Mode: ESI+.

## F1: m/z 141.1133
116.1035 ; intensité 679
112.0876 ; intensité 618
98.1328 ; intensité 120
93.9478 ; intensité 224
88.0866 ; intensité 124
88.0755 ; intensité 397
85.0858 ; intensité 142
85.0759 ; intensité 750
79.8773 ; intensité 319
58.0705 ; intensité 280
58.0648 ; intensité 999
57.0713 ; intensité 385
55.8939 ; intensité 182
Tentatively Methenamine, C1N2CN3CN1CN(C2)C3 or a related isomer (C6H12N4, [M+H]+). RT = 15.0 min

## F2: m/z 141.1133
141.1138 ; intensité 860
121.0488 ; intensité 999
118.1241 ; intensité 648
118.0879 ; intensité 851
Likely formula C6H12N4 ([M+H]+, ion C6H13N4+). Much of the strong signal is not assigned to this ion. RT = 14.6 min

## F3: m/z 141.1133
141.1130 ; intensité 999 (precursor)
121.0503 ; intensité 611
114.0915 ; intensité 426
112.0864 ; intensité 894 (C5H10N3+ loss of CH3N)
85.0768 ; intensité 742 (C4H9N2+ loss of C2H4N2)
Tentatively Methenamine, C1N2CN3CN1CN(C2)C3 or a related isomer (C6H12N4, [M+H]+). RT = 14.6 min.
Structure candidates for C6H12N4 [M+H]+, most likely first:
  1,3,5,7-tetrazatricyclo[5.1.1.13,5]decane, C1N2CN1CN1CN(C1)C2: 0.30
  Methenamine, C1N2CN3CN1CN(C2)C3: 0.30
  something else: 0.40

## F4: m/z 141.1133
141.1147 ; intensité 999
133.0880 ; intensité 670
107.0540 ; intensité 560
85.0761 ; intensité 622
Likely formula C6H12N4 ([M+H]+, ion C6H13N4+). RT = 14.9 min

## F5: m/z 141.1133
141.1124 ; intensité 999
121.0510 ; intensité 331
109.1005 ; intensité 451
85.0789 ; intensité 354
Likely formula C6H12N4 ([M+H]+, ion C6H13N4+). Much of the strong signal is not assigned to this ion. RT = 14.8 min

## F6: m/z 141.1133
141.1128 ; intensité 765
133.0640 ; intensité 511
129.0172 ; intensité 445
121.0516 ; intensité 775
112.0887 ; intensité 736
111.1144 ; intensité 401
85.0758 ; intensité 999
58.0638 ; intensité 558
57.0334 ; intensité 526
The ion is C6H13N4+. This scan alone may not settle the call. Much of the strong signal is not assigned to this ion. RT = 14.5 min

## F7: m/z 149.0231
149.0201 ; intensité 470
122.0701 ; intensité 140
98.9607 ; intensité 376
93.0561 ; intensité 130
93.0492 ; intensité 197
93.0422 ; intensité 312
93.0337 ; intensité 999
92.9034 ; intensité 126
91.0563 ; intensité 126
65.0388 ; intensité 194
The ion is C8H5O3+. RT = 14.5 min

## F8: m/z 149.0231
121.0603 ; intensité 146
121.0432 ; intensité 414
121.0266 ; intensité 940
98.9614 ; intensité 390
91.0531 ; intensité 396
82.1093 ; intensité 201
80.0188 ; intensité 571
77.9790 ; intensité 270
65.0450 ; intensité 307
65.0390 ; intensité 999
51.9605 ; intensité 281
The ion is C8H5O3+. Much of the strong signal is not assigned to this ion. RT = 14.4 min

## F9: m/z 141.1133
141.1171 ; intensité 178
126.9082 ; intensité 105
112.1096 ; intensité 108
112.0876 ; intensité 390 (C5H10N3+ loss of CH3N)
85.0762 ; intensité 984 (C4H9N2+ loss of C2H4N2)
71.0602 ; intensité 372 (C3H7N2+ loss of C3H6N2)
58.9953 ; intensité 369
58.0656 ; intensité 999 (C3H8N+ loss of C3H5N3)
Tentatively Methenamine, C1N2CN3CN1CN(C2)C3 or a related isomer (C6H12N4, [M+H]+). RT = 14.7 min.
Structure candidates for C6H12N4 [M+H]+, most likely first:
  Methenamine, C1N2CN3CN1CN(C2)C3: 0.30
  2-cyano-1,1,3,3-tetramethylguanidine, CN(C)C(=NC#N)N(C)C: 0.07
  something else: 0.63

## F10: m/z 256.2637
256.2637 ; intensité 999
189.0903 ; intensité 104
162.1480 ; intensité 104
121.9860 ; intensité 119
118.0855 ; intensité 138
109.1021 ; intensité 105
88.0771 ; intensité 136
The ion is C16H34NO+. This scan alone may not settle the call. RT = 15.0 min

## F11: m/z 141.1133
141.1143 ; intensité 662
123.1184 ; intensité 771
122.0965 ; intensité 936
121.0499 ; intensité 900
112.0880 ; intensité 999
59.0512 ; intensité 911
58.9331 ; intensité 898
Tentative composition C6H13N4+. Much of the strong signal is not assigned to this ion. RT = 14.5 min

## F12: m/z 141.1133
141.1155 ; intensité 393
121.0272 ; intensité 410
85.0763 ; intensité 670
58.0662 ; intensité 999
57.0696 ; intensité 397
The ion is C6H13N4+. This scan alone may not settle the call. RT = 14.9 min

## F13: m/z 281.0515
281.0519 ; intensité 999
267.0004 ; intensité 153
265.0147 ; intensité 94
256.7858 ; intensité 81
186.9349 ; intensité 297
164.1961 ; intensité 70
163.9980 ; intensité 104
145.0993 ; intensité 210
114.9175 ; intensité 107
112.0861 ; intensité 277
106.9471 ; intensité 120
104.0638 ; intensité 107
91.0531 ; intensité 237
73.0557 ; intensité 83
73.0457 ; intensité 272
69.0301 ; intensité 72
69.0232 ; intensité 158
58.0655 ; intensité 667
Not annotated. RT = 14.7 min

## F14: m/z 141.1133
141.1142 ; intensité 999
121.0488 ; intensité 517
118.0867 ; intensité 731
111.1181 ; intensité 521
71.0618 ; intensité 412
Tentative composition C6H13N4+. Much of the strong signal is not assigned to this ion. RT = 14.5 min

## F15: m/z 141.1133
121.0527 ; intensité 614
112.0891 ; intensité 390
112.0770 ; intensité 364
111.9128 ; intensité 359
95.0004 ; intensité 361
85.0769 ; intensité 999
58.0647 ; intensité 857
Likely formula C6H12N4 ([M+H]+, ion C6H13N4+). RT = 14.9 min

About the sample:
Organism: Bacillus subtilis
Mass spectrometer: 6545 Q-TOF LC/MS
Preparation in this study: Culture extracts analysed by LC-MS/MS on an Agilent 6545 Q-TOF.
Strain: NCIB 3610
Dataset: Bacillus subtilis 3610 TTC induction preliminary results v1
